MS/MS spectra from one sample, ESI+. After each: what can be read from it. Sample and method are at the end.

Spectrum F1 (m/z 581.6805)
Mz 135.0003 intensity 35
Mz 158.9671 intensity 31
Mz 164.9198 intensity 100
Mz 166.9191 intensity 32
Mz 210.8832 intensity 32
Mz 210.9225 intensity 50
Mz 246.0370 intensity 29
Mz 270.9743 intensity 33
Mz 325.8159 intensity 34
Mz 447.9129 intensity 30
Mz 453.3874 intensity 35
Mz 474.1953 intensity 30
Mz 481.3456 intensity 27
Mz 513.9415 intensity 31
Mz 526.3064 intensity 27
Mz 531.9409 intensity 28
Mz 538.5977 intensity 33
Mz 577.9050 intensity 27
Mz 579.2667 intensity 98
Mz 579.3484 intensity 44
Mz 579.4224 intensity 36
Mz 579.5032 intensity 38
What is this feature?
Likely inorganic or metal-containing ion. Elutes at 9.9 min.

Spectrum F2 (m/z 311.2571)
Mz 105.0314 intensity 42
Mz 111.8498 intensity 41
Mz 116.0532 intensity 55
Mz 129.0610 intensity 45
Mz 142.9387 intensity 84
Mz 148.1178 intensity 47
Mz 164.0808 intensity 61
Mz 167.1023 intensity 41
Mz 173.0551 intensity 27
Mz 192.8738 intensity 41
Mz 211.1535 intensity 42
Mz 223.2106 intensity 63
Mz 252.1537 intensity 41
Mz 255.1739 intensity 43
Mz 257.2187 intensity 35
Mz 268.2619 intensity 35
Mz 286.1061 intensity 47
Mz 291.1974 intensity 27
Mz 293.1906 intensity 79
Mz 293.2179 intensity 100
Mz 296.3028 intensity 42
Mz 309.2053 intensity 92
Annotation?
Best ion formula, uncertain: C14H35N2O5+. This ion alone may not settle the call. Some main peaks are unassigned, so the spectrum may be mixed. Elutes at 5.6 min.

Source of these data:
Species: Homo sapiens
MS platform: maXis
Study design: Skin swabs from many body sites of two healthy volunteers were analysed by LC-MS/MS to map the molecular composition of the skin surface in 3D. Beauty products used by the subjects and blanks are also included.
Clinical group: healthy
Method: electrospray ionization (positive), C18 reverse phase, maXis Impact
Extract: ethanol-water (1:1)
Material: skin swab
Title: 3D molecular analysis of skin surface -man -Woman. MS/MS Data
MassIVE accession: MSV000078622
